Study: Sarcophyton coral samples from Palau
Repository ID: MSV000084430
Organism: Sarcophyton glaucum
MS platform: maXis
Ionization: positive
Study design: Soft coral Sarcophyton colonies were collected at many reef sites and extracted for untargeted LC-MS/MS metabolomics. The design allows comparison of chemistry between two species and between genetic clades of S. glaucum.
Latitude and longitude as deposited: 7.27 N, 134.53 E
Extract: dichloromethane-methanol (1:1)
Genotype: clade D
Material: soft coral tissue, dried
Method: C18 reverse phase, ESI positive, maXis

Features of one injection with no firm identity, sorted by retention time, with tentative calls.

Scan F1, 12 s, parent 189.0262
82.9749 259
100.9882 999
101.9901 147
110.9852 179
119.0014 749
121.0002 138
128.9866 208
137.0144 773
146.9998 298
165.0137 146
Reads as inorganic or metal-containing ion. A better scan would help confirm this.

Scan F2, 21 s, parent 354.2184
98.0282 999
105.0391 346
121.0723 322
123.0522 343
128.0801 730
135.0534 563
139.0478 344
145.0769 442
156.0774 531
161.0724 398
Formula: undetermined. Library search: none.

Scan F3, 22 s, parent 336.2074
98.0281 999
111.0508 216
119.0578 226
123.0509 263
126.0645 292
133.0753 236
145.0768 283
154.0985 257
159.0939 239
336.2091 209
Formula: undetermined. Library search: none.

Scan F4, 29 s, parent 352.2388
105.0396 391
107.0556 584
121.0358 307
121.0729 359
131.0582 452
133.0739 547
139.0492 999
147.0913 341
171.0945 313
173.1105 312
Formula: undetermined. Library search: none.

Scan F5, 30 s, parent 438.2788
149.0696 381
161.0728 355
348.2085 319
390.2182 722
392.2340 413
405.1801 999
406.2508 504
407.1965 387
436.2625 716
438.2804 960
Neutral losses: CH4O to 406.2508. Formula: undetermined. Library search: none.

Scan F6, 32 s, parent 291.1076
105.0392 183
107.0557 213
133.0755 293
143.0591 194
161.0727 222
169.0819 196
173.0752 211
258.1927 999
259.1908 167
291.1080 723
Formula: undetermined. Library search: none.

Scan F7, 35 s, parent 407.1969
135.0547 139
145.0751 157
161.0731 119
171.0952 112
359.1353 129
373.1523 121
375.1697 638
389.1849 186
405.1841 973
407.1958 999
Neutral losses: H2O to 389.1849, CH4O to 375.1697. Formula: undetermined. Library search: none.

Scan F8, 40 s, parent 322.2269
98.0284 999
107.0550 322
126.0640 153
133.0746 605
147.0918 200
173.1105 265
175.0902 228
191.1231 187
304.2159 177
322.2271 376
Neutral losses: H2O to 304.2159. Formula: undetermined. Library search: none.

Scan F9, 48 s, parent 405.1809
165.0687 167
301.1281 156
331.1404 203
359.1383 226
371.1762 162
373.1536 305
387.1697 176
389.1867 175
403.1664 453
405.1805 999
Best ion formula, uncertain: C24H25N2O4+. A better scan would help confirm this.

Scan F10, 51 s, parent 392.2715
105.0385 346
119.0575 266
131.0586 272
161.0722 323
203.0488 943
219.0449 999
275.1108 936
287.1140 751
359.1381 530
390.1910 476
Formula: undetermined. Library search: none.

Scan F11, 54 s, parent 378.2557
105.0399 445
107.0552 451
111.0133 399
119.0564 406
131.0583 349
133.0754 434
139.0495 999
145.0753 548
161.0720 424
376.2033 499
Formula: undetermined. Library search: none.

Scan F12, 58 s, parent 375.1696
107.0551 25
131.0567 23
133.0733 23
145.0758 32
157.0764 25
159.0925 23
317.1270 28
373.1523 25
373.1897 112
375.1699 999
Formula: undetermined. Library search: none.

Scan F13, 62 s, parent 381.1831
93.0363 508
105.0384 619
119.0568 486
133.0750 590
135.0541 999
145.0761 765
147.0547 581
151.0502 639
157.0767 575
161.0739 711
Best ion formula, uncertain: C22H25N2O4+. A better scan would help confirm this.

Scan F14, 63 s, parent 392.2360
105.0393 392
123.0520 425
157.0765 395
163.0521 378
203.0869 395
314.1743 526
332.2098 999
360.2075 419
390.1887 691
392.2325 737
Formula: undetermined. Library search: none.

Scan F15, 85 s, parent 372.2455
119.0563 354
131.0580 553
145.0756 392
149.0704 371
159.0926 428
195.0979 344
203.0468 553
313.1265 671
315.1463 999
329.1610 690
Formula: undetermined. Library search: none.
